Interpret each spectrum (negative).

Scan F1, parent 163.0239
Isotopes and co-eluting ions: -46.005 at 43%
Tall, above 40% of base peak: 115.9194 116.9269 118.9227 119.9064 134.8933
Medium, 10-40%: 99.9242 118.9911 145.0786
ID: Likely inorganic or metal-containing ion. Confidence 0.80. Elutes at 1.9 min. Collision energy 21.5.

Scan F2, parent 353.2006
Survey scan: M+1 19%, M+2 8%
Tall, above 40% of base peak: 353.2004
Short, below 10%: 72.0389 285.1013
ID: Best ion formula, uncertain: C16H33O6S-. Another ion of the same compound would help confirm this. Elutes at 1.8 min. Collision energy 21.5.

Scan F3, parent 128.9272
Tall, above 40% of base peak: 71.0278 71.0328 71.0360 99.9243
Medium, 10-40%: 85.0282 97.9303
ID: Likely inorganic or metal-containing ion. A better scan would help confirm this. Confidence 0.78. The spectrum may be mixed. Elutes at 1.8 min. Collision energy 21.5.

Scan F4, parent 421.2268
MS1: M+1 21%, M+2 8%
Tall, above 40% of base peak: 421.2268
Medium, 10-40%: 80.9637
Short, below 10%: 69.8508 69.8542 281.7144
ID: Ion formula C20H37O7S-; adduct and structure open. A better scan would help confirm this. Elutes at 1.9 min. Collision energy 21.5.

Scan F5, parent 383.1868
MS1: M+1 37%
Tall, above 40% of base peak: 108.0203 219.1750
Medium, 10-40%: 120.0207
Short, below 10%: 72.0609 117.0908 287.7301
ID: Best ion formula, uncertain: C23H27O5-. Confidence 0.78. Elutes at 1.9 min. Collision energy 21.5.
Fragment ions: 120.0207: C7H4O2-•; 219.1750: C15H23O-

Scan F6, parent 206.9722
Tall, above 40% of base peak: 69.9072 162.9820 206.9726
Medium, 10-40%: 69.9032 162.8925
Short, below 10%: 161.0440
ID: Likely inorganic or metal-containing ion. Confidence 0.80. Elutes at 1.9 min. Collision energy 21.5.

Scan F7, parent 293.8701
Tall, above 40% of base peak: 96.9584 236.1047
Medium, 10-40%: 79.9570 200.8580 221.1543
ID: Likely inorganic or metal-containing ion. A better scan would help confirm this. Confidence 0.78. The spectrum may be mixed. Elutes at 1.9 min. Collision energy 21.5.

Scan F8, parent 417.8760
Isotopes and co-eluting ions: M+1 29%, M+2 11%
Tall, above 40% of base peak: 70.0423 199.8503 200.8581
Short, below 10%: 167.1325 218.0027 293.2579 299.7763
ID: Likely inorganic or metal-containing ion. A better scan would help confirm this. Confidence 0.78. Elutes at 1.9 min. Collision energy 21.5.

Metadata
Sample origin: Solanum lycopersicum
MS platform: Thermo Q Exactive Plus Orbitrap
Preparation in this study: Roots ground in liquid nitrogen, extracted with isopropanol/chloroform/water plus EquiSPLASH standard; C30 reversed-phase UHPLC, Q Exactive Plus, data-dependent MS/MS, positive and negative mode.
Strain: Moneymaker
Material: roots
Method: C30 reversed phase, negative mode
Treatment: control (no waterlogging)
Extract: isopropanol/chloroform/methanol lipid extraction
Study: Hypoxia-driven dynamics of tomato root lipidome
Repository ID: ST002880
